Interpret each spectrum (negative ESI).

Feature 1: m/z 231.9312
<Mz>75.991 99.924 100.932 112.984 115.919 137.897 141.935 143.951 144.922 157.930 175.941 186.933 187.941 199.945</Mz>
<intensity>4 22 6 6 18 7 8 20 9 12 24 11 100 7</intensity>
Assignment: Reads as inorganic or metal-containing ion. Estimated probability 0.80. Elutes at 33.4 min. Energy setting: 21.5.

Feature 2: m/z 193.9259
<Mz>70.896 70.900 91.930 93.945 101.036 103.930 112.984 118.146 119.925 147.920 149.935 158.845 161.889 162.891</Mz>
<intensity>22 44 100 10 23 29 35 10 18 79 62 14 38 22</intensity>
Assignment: Reads as inorganic or metal-containing ion. Estimated probability 0.80. Elutes at 33.5 min. Energy setting: 21.5.

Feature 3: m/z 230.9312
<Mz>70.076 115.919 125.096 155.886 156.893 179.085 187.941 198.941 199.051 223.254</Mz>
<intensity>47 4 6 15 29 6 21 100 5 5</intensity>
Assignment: Reads as inorganic or metal-containing ion. Estimated probability 0.80. Elutes at 33.3 min. Energy setting: 21.5.

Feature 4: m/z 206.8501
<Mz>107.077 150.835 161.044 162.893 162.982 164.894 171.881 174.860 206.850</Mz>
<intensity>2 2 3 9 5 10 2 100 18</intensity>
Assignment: Reads as inorganic or metal-containing ion. Estimated probability 0.80. Elutes at 33.4 min. Energy setting: 21.5.

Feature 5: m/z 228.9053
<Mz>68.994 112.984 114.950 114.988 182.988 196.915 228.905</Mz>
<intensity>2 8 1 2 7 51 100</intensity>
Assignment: Reads as inorganic or metal-containing ion. Estimated probability 0.80. Elutes at 33.4 min. Energy setting: 21.5.

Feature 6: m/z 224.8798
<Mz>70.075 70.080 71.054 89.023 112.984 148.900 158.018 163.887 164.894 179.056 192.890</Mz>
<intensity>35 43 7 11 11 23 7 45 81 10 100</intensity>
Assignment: Reads as inorganic or metal-containing ion. Estimated probability 0.80. Elutes at 33.4 min. Energy setting: 21.5.

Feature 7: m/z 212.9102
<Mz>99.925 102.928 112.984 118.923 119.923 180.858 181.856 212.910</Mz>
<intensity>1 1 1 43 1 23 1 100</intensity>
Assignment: Reads as inorganic or metal-containing ion. Estimated probability 0.80. Elutes at 33.3 min. Energy setting: 21.5.

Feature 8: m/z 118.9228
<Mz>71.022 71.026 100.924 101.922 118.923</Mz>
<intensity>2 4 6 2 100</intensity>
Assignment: Reads as inorganic or metal-containing ion. Estimated probability 0.80. The spectrum may be mixed. Elutes at 33.4 min. Energy setting: 21.5.

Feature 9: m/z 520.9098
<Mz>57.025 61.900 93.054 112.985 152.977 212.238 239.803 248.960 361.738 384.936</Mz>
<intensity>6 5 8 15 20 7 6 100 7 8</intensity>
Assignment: Reads as inorganic or metal-containing ion. Estimated probability 0.80. Elutes at 33.5 min. Energy setting: 21.5.

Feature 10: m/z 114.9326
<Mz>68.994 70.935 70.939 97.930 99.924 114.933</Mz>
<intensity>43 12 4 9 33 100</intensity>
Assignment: Reads as inorganic or metal-containing ion. A better scan would help confirm this. Estimated probability 0.78. Elutes at 33.5 min. Energy setting: 21.5.

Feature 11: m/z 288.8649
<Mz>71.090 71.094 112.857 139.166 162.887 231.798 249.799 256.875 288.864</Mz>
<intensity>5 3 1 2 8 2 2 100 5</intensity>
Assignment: Reads as inorganic or metal-containing ion. A better scan would help confirm this. Estimated probability 0.78. Elutes at 33.4 min. Energy setting: 21.5.

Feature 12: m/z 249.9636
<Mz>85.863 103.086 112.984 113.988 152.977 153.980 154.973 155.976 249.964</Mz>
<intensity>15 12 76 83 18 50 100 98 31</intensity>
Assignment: Reads as inorganic or metal-containing ion. Estimated probability 0.80. The spectrum may be mixed. Elutes at 33.4 min. Energy setting: 21.5.

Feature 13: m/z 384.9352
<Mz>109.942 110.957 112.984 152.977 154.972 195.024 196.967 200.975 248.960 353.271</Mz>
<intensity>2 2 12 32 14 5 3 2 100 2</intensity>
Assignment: Reads as inorganic or metal-containing ion. Estimated probability 0.80. Elutes at 33.4 min. Energy setting: 21.5.

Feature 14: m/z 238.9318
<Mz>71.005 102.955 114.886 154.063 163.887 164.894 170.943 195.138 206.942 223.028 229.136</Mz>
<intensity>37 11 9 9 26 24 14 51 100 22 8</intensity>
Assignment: Reads as inorganic or metal-containing ion. Estimated probability 0.80. Elutes at 33.4 min. Energy setting: 21.5.

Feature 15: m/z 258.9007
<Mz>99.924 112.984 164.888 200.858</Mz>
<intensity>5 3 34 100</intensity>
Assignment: Reads as inorganic or metal-containing ion. A better scan would help confirm this. Estimated probability 0.78. Elutes at 33.3 min. Energy setting: 21.5.

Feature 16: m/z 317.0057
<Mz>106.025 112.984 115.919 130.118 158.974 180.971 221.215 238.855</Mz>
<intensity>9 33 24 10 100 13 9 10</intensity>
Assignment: Reads as inorganic or metal-containing ion. Estimated probability 0.80. Elutes at 33.5 min. Energy setting: 21.5.

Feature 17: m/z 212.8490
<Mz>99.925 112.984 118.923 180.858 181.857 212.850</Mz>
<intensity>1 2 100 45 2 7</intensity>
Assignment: Reads as inorganic or metal-containing ion. Estimated probability 0.80. The spectrum may be mixed. Elutes at 33.4 min. Energy setting: 21.5.

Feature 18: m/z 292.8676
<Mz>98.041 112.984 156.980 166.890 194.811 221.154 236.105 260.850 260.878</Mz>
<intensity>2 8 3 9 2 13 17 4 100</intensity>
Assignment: Reads as inorganic or metal-containing ion. Estimated probability 0.80. Elutes at 33.4 min. Energy setting: 21.5.

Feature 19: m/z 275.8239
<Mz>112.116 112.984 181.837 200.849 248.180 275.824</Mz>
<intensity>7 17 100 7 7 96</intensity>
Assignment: Reads as inorganic or metal-containing ion. A better scan would help confirm this. Estimated probability 0.78. Elutes at 33.4 min. Energy setting: 21.5.

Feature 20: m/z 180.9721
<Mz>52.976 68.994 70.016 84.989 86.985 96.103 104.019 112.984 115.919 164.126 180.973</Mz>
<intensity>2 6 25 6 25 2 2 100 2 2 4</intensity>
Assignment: Reads as inorganic or metal-containing ion. Estimated probability 0.80. Elutes at 33.3 min. Energy setting: 21.5.

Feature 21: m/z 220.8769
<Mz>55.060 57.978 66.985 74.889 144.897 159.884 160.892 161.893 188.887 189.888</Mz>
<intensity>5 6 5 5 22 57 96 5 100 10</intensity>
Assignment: Reads as inorganic or metal-containing ion. Estimated probability 0.80. Elutes at 33.4 min. Energy setting: 21.5.

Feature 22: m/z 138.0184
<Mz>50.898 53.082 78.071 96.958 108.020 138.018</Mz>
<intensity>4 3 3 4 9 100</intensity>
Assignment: Reads as inorganic or metal-containing ion. A better scan would help confirm this. Estimated probability 0.78. Elutes at 33.4 min. Energy setting: 21.5.

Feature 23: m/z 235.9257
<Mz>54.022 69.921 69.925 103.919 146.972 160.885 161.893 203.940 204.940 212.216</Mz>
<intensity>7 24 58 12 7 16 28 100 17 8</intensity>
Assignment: Reads as inorganic or metal-containing ion. Estimated probability 0.80. Elutes at 33.4 min. Energy setting: 21.5.

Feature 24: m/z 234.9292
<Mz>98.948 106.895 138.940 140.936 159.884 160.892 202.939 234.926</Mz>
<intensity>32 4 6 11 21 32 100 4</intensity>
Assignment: Reads as inorganic or metal-containing ion. Estimated probability 0.80. Elutes at 33.4 min. Energy setting: 21.5.

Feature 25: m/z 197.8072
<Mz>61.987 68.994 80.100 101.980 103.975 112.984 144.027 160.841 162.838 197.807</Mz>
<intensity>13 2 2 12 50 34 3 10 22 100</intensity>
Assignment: Reads as inorganic or metal-containing ion. Estimated probability 0.80. The spectrum may be mixed. Elutes at 33.4 min. Energy setting: 21.5.

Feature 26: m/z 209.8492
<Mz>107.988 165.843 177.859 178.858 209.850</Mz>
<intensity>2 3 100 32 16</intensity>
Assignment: Reads as inorganic or metal-containing ion. Estimated probability 0.80. Elutes at 33.5 min. Energy setting: 21.5.

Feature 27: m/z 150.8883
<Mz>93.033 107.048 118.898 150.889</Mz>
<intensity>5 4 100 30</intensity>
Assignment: Reads as inorganic or metal-containing ion. A better scan would help confirm this. Estimated probability 0.78. Elutes at 33.3 min. Energy setting: 21.5.

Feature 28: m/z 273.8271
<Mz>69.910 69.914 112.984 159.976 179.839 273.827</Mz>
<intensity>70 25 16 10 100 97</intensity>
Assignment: Reads as inorganic or metal-containing ion. A better scan would help confirm this. Estimated probability 0.78. Elutes at 33.4 min. Energy setting: 21.5.

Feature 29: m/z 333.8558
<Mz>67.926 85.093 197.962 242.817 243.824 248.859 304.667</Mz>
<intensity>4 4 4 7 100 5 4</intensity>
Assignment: Reads as inorganic or metal-containing ion. A better scan would help confirm this. Estimated probability 0.78. Elutes at 33.4 min. Energy setting: 21.5.

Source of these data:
Organism or sample type: Solanum lycopersicum
Mass spectrometer: Thermo Q Exactive Plus Orbitrap
Preparation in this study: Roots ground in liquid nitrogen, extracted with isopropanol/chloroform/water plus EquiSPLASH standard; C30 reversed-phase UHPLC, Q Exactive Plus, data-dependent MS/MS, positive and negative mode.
Sample metadata: extract: isopropanol/chloroform/methanol lipid extraction; strain: Moneymaker; material: roots; treatment: hypoxia (48 h waterlogging); method: C30 reversed phase, negative mode
Project: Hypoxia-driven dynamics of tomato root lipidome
